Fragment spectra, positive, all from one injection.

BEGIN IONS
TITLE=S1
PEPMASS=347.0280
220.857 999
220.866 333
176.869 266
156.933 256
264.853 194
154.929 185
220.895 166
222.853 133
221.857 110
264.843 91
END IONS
Likely inorganic or metal-containing ion. Elutes at 21 s.

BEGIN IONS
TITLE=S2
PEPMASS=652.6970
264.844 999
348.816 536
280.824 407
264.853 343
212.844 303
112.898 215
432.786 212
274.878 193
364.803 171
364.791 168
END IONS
Likely inorganic or metal-containing ion. Elutes at 24 s.

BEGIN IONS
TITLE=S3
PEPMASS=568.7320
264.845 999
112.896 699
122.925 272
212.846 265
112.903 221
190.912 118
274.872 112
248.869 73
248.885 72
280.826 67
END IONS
Likely inorganic or metal-containing ion. Elutes at 25 s.

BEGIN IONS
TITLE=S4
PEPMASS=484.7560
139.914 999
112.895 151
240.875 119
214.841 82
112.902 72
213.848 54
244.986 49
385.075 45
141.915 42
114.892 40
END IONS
Likely inorganic or metal-containing ion. Elutes at 25 s.

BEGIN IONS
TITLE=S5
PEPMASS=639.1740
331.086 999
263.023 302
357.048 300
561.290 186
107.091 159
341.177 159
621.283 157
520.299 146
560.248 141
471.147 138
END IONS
Tentative composition C32H31O14+. Elutes at 280 s.
Peak assignments: 263.023: C5H11O12+; 331.086: C10H19O12+; 341.177: C21H25O4+; 357.048: C14H13O11+
Candidates, with the chance of each: Malvidin-3-O-(6-p-coumaroyl)glucoside, COc1cc(-c2[o+]c3cc(O)cc(O)c3cc2OC2OC(COC(=O)C=Cc3ccc(O)cc3)C(O)C(O)C2O)cc(OC)c1O as [M]+, p=0.09; COc1cc(-c2oc3cc(=O)cc(O)c-3cc2OC2OC(COC(=O)C=Cc3ccc(O)cc3)C(O)C(O)C2O)cc(OC)c1O as [M+H]+, p=0.05; none of these, p=0.86

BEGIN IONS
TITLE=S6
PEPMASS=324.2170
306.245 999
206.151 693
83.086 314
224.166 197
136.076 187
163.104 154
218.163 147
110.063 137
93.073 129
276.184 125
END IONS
Tentative composition C18H30NO4+. A better scan would help confirm this. Elutes at 300 s.

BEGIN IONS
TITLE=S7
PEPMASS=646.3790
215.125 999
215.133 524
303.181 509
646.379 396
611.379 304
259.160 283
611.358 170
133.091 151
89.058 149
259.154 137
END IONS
Tentative composition C32H56NO12+. This spectrum alone may not be enough to confirm it. Elutes at 366 s.

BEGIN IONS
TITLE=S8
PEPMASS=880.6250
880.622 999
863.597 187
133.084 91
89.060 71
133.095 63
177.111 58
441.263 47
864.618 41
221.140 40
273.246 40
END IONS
Ion formula C42H90NO17+; adduct and structure open. A better scan would help confirm this. Elutes at 580 s.
Peak assignments: 89.060: C4H9O2+; 177.111: C8H17O4+; 221.140: C10H21O5+; 441.263: C27H37O5+; 863.597: C42H87O17+ loss of NH3; 880.622: C42H90NO17+ precursor

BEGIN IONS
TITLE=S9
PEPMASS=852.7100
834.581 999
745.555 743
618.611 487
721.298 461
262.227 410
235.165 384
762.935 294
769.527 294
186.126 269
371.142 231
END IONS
Tentative composition C54H94NO6+. Elutes at 953 s.

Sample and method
Source given for the study: cover crops
Preparation in this study: Root exudates analyzed by UPLC coupled to Xevo G2-XS Q-TOF mass spectrometer in fast DDA mode.
Material: root exudate
Data set: CoverCrop RootExudates LCMS/MS DDA
